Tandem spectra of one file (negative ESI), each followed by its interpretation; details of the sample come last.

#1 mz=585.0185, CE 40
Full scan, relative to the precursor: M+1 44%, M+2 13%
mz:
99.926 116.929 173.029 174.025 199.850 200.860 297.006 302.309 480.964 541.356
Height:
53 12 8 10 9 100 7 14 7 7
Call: Likely inorganic or metal-containing ion. Estimated probability 0.80. tR 725 s.

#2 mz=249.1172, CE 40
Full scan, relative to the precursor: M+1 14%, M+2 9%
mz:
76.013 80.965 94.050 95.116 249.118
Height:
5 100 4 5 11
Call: Likely formula C11H22O4S ([M-H]-, ion C11H21O4S-). Estimated probability 0.73. tR 724 s.
Peaks:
  80.965 HO3S-
  249.118 C11H21O4S- precursor

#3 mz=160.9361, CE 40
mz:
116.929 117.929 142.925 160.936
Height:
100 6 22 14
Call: Likely inorganic or metal-containing ion. Estimated probability 0.80. tR 722 s.

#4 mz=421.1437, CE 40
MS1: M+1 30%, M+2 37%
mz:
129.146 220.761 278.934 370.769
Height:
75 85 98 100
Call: Best ion formula, uncertain: C22H26ClO6-. This ion alone may not settle the call. Some main peaks are unassigned, so the spectrum may be mixed. tR 725 s.

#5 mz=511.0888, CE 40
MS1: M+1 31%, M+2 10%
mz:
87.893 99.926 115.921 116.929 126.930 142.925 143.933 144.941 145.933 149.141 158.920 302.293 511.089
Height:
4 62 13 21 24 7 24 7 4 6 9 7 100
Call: Likely inorganic or metal-containing ion. Estimated probability 0.80. tR 724 s.

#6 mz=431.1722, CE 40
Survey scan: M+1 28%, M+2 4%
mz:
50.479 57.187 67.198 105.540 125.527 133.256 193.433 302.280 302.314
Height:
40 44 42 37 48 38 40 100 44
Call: Best ion formula, uncertain: C23H27O8-. This ion alone may not settle the call. Some main peaks are unassigned, so the spectrum may be mixed. tR 723 s.

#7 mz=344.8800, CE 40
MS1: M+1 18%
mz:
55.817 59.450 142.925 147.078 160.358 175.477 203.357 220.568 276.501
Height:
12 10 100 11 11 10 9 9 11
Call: Likely inorganic or metal-containing ion. A better scan would help confirm this. Estimated probability 0.78. tR 718 s.

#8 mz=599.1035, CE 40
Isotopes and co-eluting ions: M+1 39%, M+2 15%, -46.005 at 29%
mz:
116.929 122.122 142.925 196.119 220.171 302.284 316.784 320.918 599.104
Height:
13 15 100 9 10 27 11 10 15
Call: Likely inorganic or metal-containing ion. Estimated probability 0.80. tR 725 s.

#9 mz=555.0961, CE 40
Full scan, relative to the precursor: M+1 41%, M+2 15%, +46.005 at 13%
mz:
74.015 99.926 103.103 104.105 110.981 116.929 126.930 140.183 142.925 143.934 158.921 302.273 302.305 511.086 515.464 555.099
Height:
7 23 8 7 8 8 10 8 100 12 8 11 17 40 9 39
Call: Likely inorganic or metal-containing ion. Estimated probability 0.80. tR 724 s.

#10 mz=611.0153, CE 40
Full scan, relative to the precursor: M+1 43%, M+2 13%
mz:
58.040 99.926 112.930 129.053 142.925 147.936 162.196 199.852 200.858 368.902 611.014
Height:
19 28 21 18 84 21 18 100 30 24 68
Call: Likely inorganic or metal-containing ion. Estimated probability 0.80. tR 725 s.

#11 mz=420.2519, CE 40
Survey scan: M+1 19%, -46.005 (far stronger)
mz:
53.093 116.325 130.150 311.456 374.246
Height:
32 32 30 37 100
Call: Best ion formula, uncertain: C22H34N3O5-. A better scan would help confirm this. Some main peaks are unassigned, so the spectrum may be mixed. tR 719 s.

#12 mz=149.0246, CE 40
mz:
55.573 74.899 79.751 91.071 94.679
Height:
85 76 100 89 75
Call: Best ion formula, uncertain: C8H5O3-. A better scan would help confirm this. Some main peaks are unassigned, so the spectrum may be mixed. tR 723 s.

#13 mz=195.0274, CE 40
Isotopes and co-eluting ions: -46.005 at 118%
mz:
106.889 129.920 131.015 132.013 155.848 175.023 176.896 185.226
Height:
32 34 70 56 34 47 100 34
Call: Likely inorganic or metal-containing ion. A better scan would help confirm this. Estimated probability 0.78. tR 722 s.

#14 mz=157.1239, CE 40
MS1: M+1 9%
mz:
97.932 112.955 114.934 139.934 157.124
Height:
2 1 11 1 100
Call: Likely formula C9H18O2 ([M-H]-, ion C9H17O2-). tR 723 s.

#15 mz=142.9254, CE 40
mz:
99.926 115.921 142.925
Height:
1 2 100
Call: Best ion formula, uncertain: C3BrN2-. tR 723 s.

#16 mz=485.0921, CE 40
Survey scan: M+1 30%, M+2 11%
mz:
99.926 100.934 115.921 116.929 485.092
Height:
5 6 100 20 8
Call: Likely inorganic or metal-containing ion. Estimated probability 0.80. tR 723 s.

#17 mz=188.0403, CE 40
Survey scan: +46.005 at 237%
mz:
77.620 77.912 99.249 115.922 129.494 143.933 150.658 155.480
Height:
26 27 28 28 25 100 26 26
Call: Likely inorganic or metal-containing ion. A better scan would help confirm this. Estimated probability 0.78. tR 722 s.

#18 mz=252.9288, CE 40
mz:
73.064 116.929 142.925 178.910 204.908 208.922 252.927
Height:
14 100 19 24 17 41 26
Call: Likely inorganic or metal-containing ion. Estimated probability 0.80. tR 725 s.

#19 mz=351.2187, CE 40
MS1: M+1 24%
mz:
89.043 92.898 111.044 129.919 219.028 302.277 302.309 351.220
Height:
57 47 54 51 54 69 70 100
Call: Ion formula C20H31O5-; adduct and structure open. A better scan would help confirm this. Some main peaks are unassigned, so the spectrum may be mixed. tR 725 s.

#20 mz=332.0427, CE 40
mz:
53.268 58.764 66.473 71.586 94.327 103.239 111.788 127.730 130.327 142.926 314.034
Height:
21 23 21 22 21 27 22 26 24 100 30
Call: Likely inorganic or metal-containing ion. A better scan would help confirm this. Estimated probability 0.78. tR 721 s.

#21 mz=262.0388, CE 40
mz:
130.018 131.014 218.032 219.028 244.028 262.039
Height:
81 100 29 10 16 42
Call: Likely metal adduct ion. Estimated probability 0.60. tR 724 s.

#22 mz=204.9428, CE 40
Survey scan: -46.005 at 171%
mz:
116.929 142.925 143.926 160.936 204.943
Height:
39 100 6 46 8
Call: Likely inorganic or metal-containing ion. Estimated probability 0.80. tR 725 s.

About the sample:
Organism or sample type: Mus musculus
Instrument: Thermo Q Exactive HF hybrid Orbitrap
This injection: genotype: Shank3b knockout; material: anterior cingulate cortex; sample source: Anterior Cingulate Cortex; chromatography: Reversed phase; Thermo Hypersil GOLD aQ (100 x 2.1mm,1.9um); treatment: KO
Dataset: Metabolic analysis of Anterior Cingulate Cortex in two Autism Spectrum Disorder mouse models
